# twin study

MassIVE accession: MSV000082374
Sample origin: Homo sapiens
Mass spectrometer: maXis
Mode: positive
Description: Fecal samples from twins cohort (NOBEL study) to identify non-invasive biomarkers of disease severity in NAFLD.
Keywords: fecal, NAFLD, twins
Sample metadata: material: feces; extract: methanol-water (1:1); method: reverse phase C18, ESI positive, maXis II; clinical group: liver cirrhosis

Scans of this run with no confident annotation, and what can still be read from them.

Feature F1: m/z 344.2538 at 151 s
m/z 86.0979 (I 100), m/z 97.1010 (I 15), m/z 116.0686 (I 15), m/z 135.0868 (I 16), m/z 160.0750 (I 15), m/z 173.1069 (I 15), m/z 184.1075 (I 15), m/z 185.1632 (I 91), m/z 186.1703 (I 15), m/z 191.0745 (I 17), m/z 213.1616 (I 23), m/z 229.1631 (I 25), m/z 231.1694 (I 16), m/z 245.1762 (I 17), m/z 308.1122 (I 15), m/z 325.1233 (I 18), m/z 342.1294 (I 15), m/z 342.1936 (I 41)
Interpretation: Best ion formula, uncertain: C17H34N3O4+. This scan alone may not settle the call.

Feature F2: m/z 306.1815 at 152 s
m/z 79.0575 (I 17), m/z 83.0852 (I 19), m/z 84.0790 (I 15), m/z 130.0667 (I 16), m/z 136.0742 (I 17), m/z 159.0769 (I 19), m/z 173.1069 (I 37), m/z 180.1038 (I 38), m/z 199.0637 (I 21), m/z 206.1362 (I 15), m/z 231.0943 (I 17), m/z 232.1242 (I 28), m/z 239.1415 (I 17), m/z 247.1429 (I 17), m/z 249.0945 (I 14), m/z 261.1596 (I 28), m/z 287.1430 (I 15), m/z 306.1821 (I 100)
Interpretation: Best ion formula, uncertain: C16H24N3O3+. This scan alone may not settle the call.

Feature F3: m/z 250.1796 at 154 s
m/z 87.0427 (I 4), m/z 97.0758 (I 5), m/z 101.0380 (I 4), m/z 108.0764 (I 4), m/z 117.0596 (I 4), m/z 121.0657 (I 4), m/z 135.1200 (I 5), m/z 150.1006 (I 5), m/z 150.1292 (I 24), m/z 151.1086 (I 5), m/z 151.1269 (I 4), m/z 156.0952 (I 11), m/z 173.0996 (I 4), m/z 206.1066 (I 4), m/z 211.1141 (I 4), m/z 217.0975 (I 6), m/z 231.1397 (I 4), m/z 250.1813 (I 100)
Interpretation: Unknown.

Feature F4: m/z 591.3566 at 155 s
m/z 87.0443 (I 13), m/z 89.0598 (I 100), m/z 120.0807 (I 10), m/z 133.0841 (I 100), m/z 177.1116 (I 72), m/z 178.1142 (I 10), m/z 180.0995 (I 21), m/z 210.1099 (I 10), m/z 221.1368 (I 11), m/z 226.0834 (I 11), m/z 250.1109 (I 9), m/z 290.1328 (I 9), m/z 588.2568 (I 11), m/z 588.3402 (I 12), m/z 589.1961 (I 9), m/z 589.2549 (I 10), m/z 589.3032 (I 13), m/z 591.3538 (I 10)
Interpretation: Fragments with one fitting formula: 120.0807 C8H10N+, 89.0598 C4H9O2+, 87.0443 C4H7O2+. Often a marker: 89.0598 (polyethylene glycol unit); isomers are possible.

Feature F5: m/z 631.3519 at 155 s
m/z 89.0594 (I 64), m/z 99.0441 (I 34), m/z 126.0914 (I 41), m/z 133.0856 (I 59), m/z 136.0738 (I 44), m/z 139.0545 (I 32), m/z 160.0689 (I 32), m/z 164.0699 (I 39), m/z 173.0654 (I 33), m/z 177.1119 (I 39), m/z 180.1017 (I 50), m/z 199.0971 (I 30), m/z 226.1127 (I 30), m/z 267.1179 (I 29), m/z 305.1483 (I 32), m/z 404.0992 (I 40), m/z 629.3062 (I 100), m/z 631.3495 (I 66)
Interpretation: Fragments with one fitting formula: 139.0545 C11H7+, 133.0856 C6H13O3+, 126.0914 C7H12NO+, 99.0441 C5H7O2+, 89.0594 C4H9O2+. Often a marker: 133.0856 (polyethylene glycol unit), 89.0594 (polyethylene glycol unit); isomers are possible.

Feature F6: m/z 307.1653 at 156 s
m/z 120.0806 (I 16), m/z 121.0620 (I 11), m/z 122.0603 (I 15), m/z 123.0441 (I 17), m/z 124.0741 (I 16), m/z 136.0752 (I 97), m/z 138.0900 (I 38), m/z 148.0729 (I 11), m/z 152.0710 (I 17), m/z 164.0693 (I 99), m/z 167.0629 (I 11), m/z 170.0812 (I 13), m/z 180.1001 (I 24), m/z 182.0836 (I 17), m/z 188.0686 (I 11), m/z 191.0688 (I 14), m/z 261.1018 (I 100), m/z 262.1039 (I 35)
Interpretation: Best ion formula, uncertain: C16H23N2O4+. This scan alone may not settle the call.

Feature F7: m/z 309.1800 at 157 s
m/z 83.0849 (I 57) C6H11+, m/z 107.0478 (I 28), m/z 123.0456 (I 19), m/z 126.0911 (I 92) C7H12NO+, m/z 136.0752 (I 47) C8H10NO+, m/z 138.0902 (I 84) C8H12NO+, m/z 146.0586 (I 35), m/z 164.0733 (I 56), m/z 165.0723 (I 17), m/z 166.0862 (I 45) C9H12NO2+, m/z 188.0719 (I 37), m/z 191.0733 (I 22) C14H9N+•, m/z 247.0752 (I 25), m/z 261.0961 (I 18), m/z 291.1700 (I 100) C16H23N2O3+, m/z 292.1714 (I 48), m/z 294.1108 (I 30), m/z 309.1799 (I 25) precursor
Interpretation: C16H25N2O4+; most likely C16H24N2O4 as [M+H]+. No structure assigned. This scan alone may not settle the call.

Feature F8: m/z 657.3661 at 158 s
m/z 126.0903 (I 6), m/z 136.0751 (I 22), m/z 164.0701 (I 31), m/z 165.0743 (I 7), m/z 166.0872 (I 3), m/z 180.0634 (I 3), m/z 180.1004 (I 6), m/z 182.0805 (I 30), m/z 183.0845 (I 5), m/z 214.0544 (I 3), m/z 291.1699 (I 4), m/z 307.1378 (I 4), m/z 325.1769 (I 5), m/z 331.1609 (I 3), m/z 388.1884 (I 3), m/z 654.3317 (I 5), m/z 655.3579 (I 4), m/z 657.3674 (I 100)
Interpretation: Best ion formula, uncertain: C28H58NaO15+. Another ion of the same compound would help confirm this.

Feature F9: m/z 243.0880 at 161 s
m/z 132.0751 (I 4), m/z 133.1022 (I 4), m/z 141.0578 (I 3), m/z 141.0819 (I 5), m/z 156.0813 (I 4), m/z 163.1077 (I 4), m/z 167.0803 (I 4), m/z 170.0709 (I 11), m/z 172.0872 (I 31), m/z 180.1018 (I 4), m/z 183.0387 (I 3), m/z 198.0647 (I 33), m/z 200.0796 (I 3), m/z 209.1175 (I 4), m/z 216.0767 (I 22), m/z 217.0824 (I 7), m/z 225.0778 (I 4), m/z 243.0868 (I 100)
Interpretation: Best ion formula, uncertain: C12H11N4O2+.

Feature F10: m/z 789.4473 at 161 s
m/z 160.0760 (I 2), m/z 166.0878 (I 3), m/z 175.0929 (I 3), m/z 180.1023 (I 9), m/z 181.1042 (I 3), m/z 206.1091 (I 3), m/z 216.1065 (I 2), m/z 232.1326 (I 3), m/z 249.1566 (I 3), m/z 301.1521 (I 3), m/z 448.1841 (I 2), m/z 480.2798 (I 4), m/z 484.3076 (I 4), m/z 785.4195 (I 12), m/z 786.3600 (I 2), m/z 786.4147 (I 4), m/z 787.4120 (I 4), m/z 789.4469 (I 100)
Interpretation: Best ion formula, uncertain: C34H70NaO18+. Another ion of the same compound would help confirm this.

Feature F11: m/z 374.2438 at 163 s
m/z 126.0910 (I 13) C7H12NO+, m/z 146.0982 (I 12), m/z 148.1138 (I 10), m/z 160.1122 (I 16) C11H14N+, m/z 161.1174 (I 11) C8H17O3+, m/z 168.1016 (I 16) C9H14NO2+, m/z 174.1276 (I 60) C12H16N+, m/z 180.1020 (I 13) C10H14NO2+, m/z 206.1189 (I 30), m/z 220.1322 (I 18) C13H18NO2+, m/z 232.1329 (I 55) C14H18NO2+, m/z 234.1488 (I 100) C14H20NO2+, m/z 249.1589 (I 71) C14H21N2O2+, m/z 250.1643 (I 12), m/z 251.1767 (I 15), m/z 359.2327 (I 50), m/z 360.2340 (I 13), m/z 374.2442 (I 29) precursor
Interpretation: Best ion formula, uncertain: C21H32N3O3+.

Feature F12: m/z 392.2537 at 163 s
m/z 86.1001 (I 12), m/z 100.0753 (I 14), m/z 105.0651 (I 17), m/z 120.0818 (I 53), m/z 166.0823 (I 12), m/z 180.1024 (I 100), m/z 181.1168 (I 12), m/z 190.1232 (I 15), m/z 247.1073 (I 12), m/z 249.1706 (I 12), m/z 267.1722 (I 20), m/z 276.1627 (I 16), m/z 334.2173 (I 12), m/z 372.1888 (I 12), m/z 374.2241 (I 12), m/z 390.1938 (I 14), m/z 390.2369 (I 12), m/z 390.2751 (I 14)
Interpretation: Fragments with one fitting formula: 105.0651 C3H9N2O2+, 100.0753 C5H10NO+.

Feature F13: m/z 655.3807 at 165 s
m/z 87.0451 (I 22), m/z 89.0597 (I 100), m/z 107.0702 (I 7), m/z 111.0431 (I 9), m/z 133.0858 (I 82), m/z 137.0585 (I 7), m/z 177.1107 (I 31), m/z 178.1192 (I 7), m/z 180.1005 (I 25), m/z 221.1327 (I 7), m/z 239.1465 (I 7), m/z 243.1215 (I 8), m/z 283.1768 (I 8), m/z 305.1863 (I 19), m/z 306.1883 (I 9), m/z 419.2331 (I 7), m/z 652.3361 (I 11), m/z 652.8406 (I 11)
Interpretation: Fragments with one fitting formula: 133.0858 C6H13O3+, 107.0702 C4H11O3+, 89.0597 C4H9O2+. Often a marker: 133.0858 (polyethylene glycol unit), 89.0597 (polyethylene glycol unit); isomers are possible.

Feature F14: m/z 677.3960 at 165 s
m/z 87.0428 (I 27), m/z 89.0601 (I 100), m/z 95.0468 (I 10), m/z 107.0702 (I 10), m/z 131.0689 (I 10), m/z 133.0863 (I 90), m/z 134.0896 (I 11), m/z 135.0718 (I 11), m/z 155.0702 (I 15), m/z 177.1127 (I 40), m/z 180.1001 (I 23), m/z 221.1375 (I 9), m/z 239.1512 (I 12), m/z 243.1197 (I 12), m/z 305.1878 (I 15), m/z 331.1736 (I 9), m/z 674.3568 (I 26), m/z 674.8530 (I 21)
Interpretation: Fragments with one fitting formula: 155.0702 C8H11O3+, 107.0702 C4H11O3+, 89.0601 C4H9O2+. Often a marker: 89.0601 (polyethylene glycol unit); isomers are possible.

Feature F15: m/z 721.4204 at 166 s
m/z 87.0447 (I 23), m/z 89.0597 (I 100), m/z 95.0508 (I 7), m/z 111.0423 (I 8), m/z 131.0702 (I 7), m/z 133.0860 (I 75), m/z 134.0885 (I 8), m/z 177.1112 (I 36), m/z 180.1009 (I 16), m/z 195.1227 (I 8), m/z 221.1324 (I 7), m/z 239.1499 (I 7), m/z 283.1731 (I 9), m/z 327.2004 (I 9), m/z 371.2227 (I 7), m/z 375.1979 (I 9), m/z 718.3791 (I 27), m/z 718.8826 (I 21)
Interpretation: Fragments with one fitting formula: 133.0860 C6H13O3+, 131.0702 C6H11O3+, 89.0597 C4H9O2+. Often a marker: 133.0860 (polyethylene glycol unit), 89.0597 (polyethylene glycol unit); isomers are possible.

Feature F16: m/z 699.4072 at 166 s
m/z 87.0430 (I 14) C4H7O2+, m/z 89.0598 (I 100), m/z 111.0449 (I 8), m/z 126.0925 (I 9), m/z 131.0720 (I 11) C9H9N+•, m/z 133.0854 (I 73), m/z 137.0572 (I 9), m/z 177.1129 (I 46), m/z 180.1011 (I 22) C10H14NO2+, m/z 181.1098 (I 8), m/z 221.1371 (I 8), m/z 243.1208 (I 11) C10H17N3O4+•, m/z 283.1755 (I 18), m/z 305.1888 (I 9) C22H25O+, m/z 327.2041 (I 9), m/z 371.2325 (I 11) C22H31N2O3+, m/z 696.3675 (I 24), m/z 696.8798 (I 7)
Interpretation: Best ion formula, uncertain: C36H55N6O8+. Another ion of the same compound would help confirm this.

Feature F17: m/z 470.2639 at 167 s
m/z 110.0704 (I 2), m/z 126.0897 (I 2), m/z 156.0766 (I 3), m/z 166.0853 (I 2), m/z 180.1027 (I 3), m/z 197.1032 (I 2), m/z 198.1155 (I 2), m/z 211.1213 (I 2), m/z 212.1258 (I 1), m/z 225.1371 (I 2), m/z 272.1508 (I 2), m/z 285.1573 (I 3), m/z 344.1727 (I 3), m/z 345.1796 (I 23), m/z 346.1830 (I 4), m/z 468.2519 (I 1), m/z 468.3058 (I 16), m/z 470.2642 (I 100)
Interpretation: Fragments with one fitting formula: 156.0766 C6H10N3O2+, 110.0704 C5H8N3+.

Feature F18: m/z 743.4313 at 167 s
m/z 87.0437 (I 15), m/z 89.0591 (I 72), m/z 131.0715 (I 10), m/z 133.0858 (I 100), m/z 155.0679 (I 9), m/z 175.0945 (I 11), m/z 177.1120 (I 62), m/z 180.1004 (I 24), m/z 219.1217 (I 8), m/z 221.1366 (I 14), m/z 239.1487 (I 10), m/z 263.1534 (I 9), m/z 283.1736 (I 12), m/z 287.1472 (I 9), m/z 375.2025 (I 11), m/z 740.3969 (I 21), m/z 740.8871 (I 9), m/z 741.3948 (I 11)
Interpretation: Fragments with one fitting formula: 133.0858 C6H13O3+, 89.0591 C4H9O2+, 87.0437 C4H7O2+. Often a marker: 133.0858 (polyethylene glycol unit), 89.0591 (polyethylene glycol unit); isomers are possible.

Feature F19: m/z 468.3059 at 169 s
m/z 95.0602 (I 4) C5H7N2+, m/z 110.0708 (I 29) C5H8N3+, m/z 111.0594 (I 2), m/z 111.0761 (I 2), m/z 119.0852 (I 3) C9H11+, m/z 120.0798 (I 5) C8H10N+, m/z 121.0848 (I 2), m/z 134.0943 (I 2), m/z 156.0752 (I 9), m/z 162.0907 (I 2) C10H12NO+, m/z 169.1037 (I 2), m/z 180.1012 (I 31) C10H14NO2+, m/z 303.1681 (I 10), m/z 347.1614 (I 10), m/z 422.2993 (I 5) C23H40N3O4+, m/z 466.2530 (I 2), m/z 466.2955 (I 3), m/z 468.3048 (I 100) precursor
Interpretation: Best ion formula, uncertain: C24H42N3O6+.

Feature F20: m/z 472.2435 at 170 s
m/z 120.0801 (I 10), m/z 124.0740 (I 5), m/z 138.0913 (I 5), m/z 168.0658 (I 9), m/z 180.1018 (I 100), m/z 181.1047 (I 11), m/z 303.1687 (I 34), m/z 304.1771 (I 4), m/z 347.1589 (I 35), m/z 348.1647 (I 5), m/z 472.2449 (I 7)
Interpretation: Fragments with one fitting formula: 138.0913 C8H12NO+, 120.0801 C8H10N+.

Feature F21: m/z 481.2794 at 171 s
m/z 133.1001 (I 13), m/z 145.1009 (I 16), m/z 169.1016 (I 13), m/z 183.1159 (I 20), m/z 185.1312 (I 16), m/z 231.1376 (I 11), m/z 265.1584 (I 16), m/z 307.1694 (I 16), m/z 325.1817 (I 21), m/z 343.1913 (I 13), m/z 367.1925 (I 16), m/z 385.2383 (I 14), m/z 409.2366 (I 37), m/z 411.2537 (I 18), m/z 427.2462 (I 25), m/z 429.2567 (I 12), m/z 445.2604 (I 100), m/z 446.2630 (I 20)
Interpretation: Best ion formula, uncertain: C26H41O8+. This scan alone may not settle the call.

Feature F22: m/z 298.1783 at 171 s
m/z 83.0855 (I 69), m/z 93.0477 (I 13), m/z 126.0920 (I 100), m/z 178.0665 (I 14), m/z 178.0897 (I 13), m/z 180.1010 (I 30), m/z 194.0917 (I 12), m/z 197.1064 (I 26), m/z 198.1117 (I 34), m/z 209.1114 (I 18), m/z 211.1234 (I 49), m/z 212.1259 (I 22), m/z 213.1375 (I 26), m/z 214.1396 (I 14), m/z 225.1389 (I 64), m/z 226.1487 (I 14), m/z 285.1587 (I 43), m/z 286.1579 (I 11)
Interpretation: Best ion formula, uncertain: C19H24NO2+. This scan alone may not settle the call. Some main peaks are unassigned, so the spectrum may be mixed.

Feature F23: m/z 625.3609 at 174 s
m/z 180.1018 (I 22) C10H14NO2+, m/z 211.1209 (I 18), m/z 225.1343 (I 9) C10H17N4O2+, m/z 245.1278 (I 7) C14H17N2O2+, m/z 271.1400 (I 9) C11H19N4O4+, m/z 285.1593 (I 18) C17H21N2O2+, m/z 286.1600 (I 8), m/z 289.1554 (I 7), m/z 301.1542 (I 20) C17H21N2O3+, m/z 329.1493 (I 10) C18H21N2O4+, m/z 343.1655 (I 26) C19H23N2O4+, m/z 344.1715 (I 63) C19H24N2O4+•, m/z 345.1765 (I 14), m/z 468.2498 (I 77), m/z 469.2553 (I 27), m/z 593.3342 (I 100) C33H45N4O6+, m/z 594.3362 (I 35), m/z 625.3610 (I 14) precursor
Interpretation: C34H49N4O7+; most likely C34H48N4O7 as [M+H]+. No structure assigned. This scan alone may not settle the call.

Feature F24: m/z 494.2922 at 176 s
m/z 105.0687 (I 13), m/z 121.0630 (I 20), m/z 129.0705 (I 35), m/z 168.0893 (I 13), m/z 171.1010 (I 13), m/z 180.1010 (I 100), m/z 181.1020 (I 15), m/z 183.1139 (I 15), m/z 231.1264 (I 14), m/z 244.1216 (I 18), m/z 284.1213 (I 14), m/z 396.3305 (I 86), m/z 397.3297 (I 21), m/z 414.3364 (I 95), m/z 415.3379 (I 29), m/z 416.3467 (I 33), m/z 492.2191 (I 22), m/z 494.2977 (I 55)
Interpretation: Neutral losses: SO3 to 414.3364. Fragments with one fitting formula: 171.1010 C9H15O3+.

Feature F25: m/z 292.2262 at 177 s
m/z 108.0812 (I 20) C7H10N+, m/z 119.0850 (I 13) C9H11+, m/z 120.0819 (I 19), m/z 126.0921 (I 9), m/z 150.0246 (I 6), m/z 150.0910 (I 11) C9H12NO+, m/z 163.1308 (I 10), m/z 164.1429 (I 6) C11H18N+, m/z 168.1005 (I 73) C9H14NO2+, m/z 171.1142 (I 10), m/z 179.0708 (I 9), m/z 232.1568 (I 6), m/z 246.2215 (I 17) C17H28N+, m/z 273.1450 (I 7), m/z 274.1794 (I 7), m/z 274.2195 (I 30), m/z 275.2184 (I 11), m/z 292.2275 (I 100) precursor
Interpretation: C18H30NO2+; most likely C18H29NO2 as [M+H]+. No structure assigned.
Possible structures for C18H29NO2 [M+H]+ (probability): 0.26 penbutolol, CC(C)(C)NCC(O)COc1ccccc1C1CCCC1 | 0.74 something else
